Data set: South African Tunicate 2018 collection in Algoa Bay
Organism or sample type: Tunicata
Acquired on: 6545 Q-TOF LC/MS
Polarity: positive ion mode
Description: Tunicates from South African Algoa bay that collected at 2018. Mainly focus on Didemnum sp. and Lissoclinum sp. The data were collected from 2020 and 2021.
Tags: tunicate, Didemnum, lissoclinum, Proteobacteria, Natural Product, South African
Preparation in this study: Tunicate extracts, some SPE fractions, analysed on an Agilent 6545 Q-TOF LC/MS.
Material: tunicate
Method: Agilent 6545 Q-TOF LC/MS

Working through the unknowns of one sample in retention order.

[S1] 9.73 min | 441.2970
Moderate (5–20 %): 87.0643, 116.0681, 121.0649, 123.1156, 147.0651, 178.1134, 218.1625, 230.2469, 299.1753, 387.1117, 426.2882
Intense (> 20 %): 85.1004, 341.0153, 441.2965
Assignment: Ion formula probably C26H42NaO4+. This scan alone may not settle the call.

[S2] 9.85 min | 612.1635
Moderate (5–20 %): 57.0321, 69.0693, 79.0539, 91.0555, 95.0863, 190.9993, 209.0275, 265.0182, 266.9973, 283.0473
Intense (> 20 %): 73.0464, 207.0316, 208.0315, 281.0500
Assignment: Likely siloxane background ion. This scan alone may not settle the call.

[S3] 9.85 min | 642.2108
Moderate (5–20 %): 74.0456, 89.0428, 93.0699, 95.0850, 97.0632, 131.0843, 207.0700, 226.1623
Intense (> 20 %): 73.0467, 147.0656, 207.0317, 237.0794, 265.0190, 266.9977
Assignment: Likely siloxane background ion. This scan alone may not settle the call.

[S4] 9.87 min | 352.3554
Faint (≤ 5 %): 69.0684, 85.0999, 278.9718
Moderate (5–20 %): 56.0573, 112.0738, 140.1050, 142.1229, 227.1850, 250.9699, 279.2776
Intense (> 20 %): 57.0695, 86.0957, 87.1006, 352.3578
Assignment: Ion formula probably C23H46NO+. This scan alone may not settle the call.
Assigned peaks: 57.0695: C4H9+ | 86.0957: C5H12N+ | 142.1229: C8H16NO+ | 352.3578: precursor

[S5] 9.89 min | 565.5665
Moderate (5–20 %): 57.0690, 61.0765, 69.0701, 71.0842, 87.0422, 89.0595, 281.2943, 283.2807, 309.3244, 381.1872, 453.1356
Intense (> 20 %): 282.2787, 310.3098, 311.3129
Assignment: Likely N-[2-(hexadecanoylamino)ethyl]octadecanamide, CCCCCCCCCCCCCCCCCC(=O)NCCNC(=O)CCCCCCCCCCCCCCC or a close isomer (C36H72N2O2, [M+H]+). Likely class: Fatty Acyls.
Assigned peaks: 57.0690: C4H9+ | 61.0765: C2H9N2+ | 69.0701: C5H9+ | 281.2943: C18H37N2+ | 282.2787: C18H36NO+ | 310.3098: C20H40NO+
Chance of each structure for C36H72N2O2 [M+H]+: N-[2-(hexadecanoylamino)ethyl]octadecanamide, CCCCCCCCCCCCCCCCCC(=O)NCCNC(=O)CCCCCCCCCCCCCCC (74%) | not listed (26%)

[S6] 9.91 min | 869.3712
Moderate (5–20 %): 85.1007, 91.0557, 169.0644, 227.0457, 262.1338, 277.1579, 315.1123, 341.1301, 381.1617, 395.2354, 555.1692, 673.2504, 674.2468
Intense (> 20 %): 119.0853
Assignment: C53H59O7P2+; most likely C53H58O7P2 as [M+H]+. No structure assigned. This scan alone may not settle the call.
Assigned peaks: 85.1007: C6H13+ | 119.0853: C9H11+ | 169.0644: C12H9O+ | 227.0457: C10H12O4P+ | 277.1579: C20H21O+ | 315.1123: C11H25O6P2+ | 341.1301: C20H22O3P+
Chance of each structure for C53H58O7P2 [M+H]+: CC(C)(c1ccccc1)c1ccc(OP2OCC3(CO2)COP(=O)(Oc2ccc(C(C)(C)c4ccccc4)cc2C(C)(C)c2ccccc2)OC3)c(C(C)(C)c2ccccc2)c1 (in silico) (11%) | not listed (89%)

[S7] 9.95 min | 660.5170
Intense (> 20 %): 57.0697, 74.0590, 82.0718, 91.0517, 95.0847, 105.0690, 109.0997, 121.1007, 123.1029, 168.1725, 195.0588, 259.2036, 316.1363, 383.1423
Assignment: Ion formula probably C38H71NNaO6+. This ion alone may not settle the call.

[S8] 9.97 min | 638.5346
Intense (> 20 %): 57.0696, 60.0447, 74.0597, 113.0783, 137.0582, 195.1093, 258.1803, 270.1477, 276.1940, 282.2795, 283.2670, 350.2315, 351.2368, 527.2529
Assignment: Ion formula probably C38H72NO6+.
Assigned peaks: 57.0696: C4H9+ | 270.1477: C17H20NO2+ | 282.2795: C18H36NO+ | 350.2315: C20H32NO4+
